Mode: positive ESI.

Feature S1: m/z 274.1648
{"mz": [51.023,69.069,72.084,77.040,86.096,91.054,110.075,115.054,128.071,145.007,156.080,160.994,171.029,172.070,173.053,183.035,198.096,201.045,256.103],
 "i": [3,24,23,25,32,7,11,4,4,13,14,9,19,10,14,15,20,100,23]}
Small ions: 86.096 C5H12N+. Often a marker: 86.096 (leucine or isoleucine immonium); isomers are possible. Retention 1017 s.

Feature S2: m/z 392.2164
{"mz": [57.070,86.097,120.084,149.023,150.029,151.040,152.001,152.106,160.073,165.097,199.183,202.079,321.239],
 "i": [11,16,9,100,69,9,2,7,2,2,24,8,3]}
Ion formula probably C18H31N3NaO5+. Another ion of the same compound would help confirm this. Retention 1019 s.

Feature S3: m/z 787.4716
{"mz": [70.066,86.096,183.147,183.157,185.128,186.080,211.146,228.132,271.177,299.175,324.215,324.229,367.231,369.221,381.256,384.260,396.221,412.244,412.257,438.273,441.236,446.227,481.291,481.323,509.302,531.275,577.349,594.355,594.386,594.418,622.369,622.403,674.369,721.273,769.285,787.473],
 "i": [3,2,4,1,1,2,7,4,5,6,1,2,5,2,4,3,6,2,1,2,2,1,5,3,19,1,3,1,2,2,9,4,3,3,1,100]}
C39H63N8O9+; most likely C39H62N8O9 as [M+H]+. No structure assigned. A better scan would help confirm this. Retention 1019 s.

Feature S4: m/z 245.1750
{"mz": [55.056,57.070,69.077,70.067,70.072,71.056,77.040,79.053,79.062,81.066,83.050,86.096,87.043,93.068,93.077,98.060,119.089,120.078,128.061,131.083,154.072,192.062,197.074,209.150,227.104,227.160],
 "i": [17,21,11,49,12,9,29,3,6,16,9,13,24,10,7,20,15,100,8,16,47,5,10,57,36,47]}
Small ions: 86.096 C5H12N+, 83.050 C5H7O+, 57.070 C4H9+. Retention 1020 s.

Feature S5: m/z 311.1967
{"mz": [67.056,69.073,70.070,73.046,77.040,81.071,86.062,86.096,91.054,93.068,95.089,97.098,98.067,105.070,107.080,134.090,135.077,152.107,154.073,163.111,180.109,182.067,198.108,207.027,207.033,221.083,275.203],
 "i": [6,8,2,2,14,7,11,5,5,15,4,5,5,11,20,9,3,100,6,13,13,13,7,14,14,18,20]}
Ion formula probably C16H27N2O4+. Retention 1020 s.

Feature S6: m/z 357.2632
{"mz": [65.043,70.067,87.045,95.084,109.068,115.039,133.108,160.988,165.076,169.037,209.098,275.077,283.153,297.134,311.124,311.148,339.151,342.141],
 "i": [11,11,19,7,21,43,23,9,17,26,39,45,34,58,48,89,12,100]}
Small ions: 115.039 C5H7O3+, 87.045 C4H7O2+. Retention 1020 s.

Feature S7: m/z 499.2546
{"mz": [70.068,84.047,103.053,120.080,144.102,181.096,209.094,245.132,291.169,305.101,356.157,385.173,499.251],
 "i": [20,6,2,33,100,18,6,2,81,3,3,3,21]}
Fragment formulas: 291.169 C16H23N2O3+, 144.102 C7H14NO2+, 120.080 C8H10N+. C26H35N4O6+; most likely C26H34N4O6 as [M+H]+. No structure assigned. Retention 1024 s.
Possible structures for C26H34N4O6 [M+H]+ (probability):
13% CCOC(=O)C1CCCN1C(=O)C(Cc1ccccc1)NC(=O)C1CCCN1C(=O)C1CCC(=O)N1 (in silico)
87% other

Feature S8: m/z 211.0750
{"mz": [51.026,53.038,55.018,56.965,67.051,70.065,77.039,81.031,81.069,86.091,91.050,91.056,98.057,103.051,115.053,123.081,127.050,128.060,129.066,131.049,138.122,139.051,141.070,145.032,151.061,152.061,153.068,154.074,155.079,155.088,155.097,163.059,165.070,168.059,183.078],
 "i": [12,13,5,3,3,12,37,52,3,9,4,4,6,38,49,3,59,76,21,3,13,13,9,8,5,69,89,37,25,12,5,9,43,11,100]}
Precursor loses CH2O2 to 165.070. Small ions: 141.070 C11H9+, 77.039 C6H5+, 70.065 C4H8N+, 55.018 C3H3O+, 53.038 C4H5+. Retention 1028 s.

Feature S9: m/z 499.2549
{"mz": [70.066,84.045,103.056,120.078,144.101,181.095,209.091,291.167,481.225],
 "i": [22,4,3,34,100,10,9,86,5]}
C26H35N4O6+; most likely C26H34N4O6 as [M+H]+. No structure assigned. Retention 1030 s.
Possible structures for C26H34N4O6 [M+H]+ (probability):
13% CCOC(=O)C1CCCN1C(=O)C(Cc1ccccc1)NC(=O)C1CCCN1C(=O)C1CCC(=O)N1 (in silico)
87% other

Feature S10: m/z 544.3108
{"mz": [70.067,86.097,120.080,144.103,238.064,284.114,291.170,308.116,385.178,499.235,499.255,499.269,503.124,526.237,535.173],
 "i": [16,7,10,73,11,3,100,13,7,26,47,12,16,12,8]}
Precursor loses C2H7N to 499.255. Small ions: 144.103 C7H14NO2+, 86.097 C5H12N+. Retention 1030 s.

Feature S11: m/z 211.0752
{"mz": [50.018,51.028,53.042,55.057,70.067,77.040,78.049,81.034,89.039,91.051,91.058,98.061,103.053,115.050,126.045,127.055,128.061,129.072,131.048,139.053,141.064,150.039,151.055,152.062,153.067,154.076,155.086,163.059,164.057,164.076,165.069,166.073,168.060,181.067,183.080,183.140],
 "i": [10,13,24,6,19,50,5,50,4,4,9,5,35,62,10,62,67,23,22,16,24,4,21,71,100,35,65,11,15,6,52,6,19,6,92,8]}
Precursor loses CO to 183.080, C2H4O2 to 151.055. Small ions: 155.086 C12H11+, 127.055 C10H7+. Retention 1030 s.

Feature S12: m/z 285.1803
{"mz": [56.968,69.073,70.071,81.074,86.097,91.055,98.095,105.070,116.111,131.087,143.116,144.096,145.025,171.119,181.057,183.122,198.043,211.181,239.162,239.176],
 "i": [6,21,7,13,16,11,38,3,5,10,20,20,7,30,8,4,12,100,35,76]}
Precursor loses CH2O2 to 239.176, C2H2O3 to 211.181. Main product ions: 239.176 C13H23N2O2+, 211.181 C12H23N2O+. C14H25N2O4+; most likely C14H24N2O4 as [M+H]+. No structure assigned. Retention 1031 s.

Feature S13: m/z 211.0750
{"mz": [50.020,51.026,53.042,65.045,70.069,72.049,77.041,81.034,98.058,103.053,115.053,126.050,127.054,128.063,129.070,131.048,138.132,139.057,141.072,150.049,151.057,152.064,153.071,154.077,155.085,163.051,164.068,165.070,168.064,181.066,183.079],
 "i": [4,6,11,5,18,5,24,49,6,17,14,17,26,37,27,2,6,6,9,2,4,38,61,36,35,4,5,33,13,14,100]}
Precursor loses CH2O to 181.066, CH2O2 to 165.070. Ion formula C14H11O2+; adduct and structure open. Retention 1032 s.

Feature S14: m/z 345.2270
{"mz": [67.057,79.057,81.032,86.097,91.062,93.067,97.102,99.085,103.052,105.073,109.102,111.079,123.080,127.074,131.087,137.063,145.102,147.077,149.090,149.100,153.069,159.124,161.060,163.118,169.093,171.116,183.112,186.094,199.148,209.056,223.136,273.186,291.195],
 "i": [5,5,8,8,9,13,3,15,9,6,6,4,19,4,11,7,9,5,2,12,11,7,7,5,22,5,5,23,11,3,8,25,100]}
Precursor loses 3 H2O to 291.195. Peaks explained: 291.195 C18H27O3+, 273.186 C18H25O2+, 199.148 C15H19+, 123.080 C8H11O+. C18H33O6+; most likely C18H32O6 as [M+H]+. No structure assigned. Retention 1032 s.
Possible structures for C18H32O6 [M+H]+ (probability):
15% FA 18:2+4O, CCC(O)C1CC(O)C(C=CC(O)CCCCCCCC(=O)O)O1
15% delta14-9-PhytoF, CCC(O)C=CC(O)C1CC(O)C(CCCCCCCC(=O)O)O1
14% delta14-10-PhytoF, CCC(O)C=CC1OC(C(O)CCCCCCCC(=O)O)CC1O
56% other

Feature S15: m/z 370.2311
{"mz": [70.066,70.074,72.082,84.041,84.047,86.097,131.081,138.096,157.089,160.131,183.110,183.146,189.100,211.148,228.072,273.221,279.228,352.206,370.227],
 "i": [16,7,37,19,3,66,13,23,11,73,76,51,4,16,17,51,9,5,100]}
Small ions: 131.081 C5H11N2O2+, 86.097 C5H12N+, 70.066 C4H8N+. Often a marker: 86.097 (leucine or isoleucine immonium), 70.066 (proline immonium); isomers are possible. Retention 1032 s.

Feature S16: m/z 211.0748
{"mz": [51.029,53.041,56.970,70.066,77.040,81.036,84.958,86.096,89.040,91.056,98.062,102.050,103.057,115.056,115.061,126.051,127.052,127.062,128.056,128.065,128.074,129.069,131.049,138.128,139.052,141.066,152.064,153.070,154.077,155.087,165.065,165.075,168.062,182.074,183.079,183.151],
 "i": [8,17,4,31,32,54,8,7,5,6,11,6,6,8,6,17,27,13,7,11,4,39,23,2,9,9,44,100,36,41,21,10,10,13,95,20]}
Small ions: 89.040 C7H5+, 86.096 C5H12N+. Retention 1033 s.

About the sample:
Source given for the study: vinegar
Acquired on: Agilent 5977B,  TripleTOF5600
Run details: material: commercial vinegar
Project: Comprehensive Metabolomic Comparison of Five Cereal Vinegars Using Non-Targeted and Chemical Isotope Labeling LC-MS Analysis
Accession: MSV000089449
